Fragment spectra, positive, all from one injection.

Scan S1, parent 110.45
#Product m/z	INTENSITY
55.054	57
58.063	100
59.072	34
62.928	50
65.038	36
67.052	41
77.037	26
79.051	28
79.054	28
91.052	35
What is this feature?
No annotation. tR 21.1 min.

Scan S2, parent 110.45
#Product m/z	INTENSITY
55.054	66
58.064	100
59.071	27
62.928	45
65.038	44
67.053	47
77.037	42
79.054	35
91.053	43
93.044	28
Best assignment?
No annotation. tR 21.1 min.

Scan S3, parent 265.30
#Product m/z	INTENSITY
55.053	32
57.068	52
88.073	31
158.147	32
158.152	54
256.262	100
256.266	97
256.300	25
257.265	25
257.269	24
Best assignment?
Unassigned. tR 21.1 min.

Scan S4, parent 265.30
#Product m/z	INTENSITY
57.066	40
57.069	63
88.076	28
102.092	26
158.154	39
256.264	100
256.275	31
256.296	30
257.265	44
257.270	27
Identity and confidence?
Unknown. tR 21.1 min.

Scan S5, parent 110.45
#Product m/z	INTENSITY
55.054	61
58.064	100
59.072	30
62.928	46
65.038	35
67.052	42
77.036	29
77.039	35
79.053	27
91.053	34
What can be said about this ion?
Unknown. tR 21.1 min.

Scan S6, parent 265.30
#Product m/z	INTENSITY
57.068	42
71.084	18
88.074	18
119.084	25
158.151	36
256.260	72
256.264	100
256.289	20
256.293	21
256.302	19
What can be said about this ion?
Unassigned. tR 21.1 min.

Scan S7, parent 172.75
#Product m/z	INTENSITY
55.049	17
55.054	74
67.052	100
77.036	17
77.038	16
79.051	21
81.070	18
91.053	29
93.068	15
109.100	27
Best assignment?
Unknown. tR 21.1 min.

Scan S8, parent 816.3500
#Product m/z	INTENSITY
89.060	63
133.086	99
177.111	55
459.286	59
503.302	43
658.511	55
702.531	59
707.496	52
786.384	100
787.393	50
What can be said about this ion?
Fragments with one fitting formula: 133.086 C6H13O3+, 89.060 C4H9O2+. Often a marker: 133.086 (polyethylene glycol unit), 89.060 (polyethylene glycol unit); isomers are possible. tR 21.1 min.

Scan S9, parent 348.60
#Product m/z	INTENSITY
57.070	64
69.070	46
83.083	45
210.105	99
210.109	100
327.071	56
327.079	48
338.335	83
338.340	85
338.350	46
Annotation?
Fragments with one fitting formula: 69.070 C5H9+, 57.070 C4H9+. tR 21.1 min.

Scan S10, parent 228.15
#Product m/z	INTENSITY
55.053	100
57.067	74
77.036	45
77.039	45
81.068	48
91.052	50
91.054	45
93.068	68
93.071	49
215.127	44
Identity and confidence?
Fragments with one fitting formula: 91.054 C7H7+, 77.039 C6H5+. Often a marker: 91.054 (benzyl or tropylium); isomers are possible. tR 21.1 min.

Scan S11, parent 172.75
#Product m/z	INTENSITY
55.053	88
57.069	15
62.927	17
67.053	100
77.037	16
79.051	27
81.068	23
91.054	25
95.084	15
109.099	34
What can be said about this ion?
Not annotated. tR 21.1 min.

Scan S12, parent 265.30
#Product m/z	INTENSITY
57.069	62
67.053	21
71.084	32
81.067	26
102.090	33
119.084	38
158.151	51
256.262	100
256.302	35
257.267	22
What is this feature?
Unknown. tR 21.1 min.

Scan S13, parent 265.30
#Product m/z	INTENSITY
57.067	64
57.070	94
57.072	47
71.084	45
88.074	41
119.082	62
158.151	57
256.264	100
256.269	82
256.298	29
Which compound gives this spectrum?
Fragments with one fitting formula: 57.070 C4H9+. tR 21.1 min.

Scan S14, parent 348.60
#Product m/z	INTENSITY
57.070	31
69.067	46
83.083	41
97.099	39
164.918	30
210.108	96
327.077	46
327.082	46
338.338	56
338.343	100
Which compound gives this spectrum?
Fragments with one fitting formula: 57.070 C4H9+. tR 21.1 min.

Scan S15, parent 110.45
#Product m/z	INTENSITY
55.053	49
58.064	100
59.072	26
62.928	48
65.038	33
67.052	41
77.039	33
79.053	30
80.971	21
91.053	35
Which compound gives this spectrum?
Unknown. tR 21.1 min.

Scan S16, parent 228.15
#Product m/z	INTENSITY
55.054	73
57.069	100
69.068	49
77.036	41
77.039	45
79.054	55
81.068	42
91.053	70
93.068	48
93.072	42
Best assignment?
Fragments with one fitting formula: 77.039 C6H5+. tR 21.1 min.

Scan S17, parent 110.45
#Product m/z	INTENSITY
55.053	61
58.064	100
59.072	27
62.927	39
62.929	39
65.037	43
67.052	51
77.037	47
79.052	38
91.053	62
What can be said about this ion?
No confident match or formula. tR 21.2 min.

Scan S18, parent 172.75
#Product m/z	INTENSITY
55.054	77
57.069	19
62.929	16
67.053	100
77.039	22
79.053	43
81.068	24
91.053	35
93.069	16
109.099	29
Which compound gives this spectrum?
Not annotated. tR 21.1 min.

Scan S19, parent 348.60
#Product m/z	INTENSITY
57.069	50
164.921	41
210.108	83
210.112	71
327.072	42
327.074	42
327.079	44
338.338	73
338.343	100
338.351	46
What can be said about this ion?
Unknown. tR 21.1 min.

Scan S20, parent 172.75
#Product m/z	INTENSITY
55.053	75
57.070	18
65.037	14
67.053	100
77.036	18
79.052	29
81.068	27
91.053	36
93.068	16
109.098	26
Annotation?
No confident match or formula. tR 21.2 min.

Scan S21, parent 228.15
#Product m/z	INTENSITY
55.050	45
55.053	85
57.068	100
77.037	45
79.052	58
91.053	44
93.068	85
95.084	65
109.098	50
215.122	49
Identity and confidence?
Unknown. tR 21.1 min.

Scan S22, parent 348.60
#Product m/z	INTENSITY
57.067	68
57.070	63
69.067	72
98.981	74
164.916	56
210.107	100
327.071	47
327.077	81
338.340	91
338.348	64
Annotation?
Fragments with one fitting formula: 57.070 C4H9+. tR 21.1 min.

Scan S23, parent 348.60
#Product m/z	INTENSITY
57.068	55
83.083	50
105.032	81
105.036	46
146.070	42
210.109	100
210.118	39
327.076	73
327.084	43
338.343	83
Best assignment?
Unknown. tR 21.2 min.

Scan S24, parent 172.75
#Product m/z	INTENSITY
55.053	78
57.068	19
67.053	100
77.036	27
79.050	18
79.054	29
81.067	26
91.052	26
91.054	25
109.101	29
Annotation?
Not annotated. tR 21.1 min.

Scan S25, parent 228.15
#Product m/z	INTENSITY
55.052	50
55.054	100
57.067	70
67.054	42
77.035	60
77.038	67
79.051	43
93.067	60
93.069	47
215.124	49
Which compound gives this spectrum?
Fragments with one fitting formula: 77.038 C6H5+, 67.054 C5H7+. tR 21.1 min.

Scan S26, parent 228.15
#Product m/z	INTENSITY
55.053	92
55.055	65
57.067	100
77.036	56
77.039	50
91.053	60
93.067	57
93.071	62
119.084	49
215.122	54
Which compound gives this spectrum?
Fragments with one fitting formula: 77.039 C6H5+, 55.055 C4H7+. tR 21.1 min.

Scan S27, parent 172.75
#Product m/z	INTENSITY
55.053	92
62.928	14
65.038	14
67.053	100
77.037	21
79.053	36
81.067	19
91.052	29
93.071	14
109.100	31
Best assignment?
Not annotated. tR 21.1 min.

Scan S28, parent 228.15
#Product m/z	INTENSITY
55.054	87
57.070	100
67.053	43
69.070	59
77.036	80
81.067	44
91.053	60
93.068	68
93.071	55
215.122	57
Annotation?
Fragments with one fitting formula: 69.070 C5H9+, 57.070 C4H9+. tR 21.2 min.

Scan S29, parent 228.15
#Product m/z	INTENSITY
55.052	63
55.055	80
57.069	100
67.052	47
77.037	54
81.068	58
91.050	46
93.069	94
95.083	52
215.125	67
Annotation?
Fragments with one fitting formula: 55.055 C4H7+. tR 21.1 min.

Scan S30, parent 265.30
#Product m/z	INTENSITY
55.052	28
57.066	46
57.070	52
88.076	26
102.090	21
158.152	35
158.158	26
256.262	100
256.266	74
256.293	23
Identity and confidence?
Fragments with one fitting formula: 57.070 C4H9+. tR 21.1 min.

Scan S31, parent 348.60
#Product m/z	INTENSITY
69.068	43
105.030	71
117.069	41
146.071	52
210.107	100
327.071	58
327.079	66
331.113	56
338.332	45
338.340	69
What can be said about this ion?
Fragments with one fitting formula: 146.071 C8H8N3+. tR 21.2 min.

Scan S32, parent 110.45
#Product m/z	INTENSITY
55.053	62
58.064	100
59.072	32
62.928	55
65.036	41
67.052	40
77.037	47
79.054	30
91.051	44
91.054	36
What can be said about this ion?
Unassigned. tR 21.1 min.

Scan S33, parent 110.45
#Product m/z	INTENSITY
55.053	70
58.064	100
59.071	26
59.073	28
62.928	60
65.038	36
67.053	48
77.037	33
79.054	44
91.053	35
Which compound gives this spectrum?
No annotation. tR 21.1 min.

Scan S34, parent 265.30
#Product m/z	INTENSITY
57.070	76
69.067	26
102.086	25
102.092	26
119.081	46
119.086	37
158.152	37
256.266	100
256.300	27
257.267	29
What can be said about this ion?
Fragments with one fitting formula: 57.070 C4H9+. tR 21.1 min.

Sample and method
Study organism: Water
Method: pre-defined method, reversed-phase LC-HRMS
Material: drinking water passive sampler extract
MassIVE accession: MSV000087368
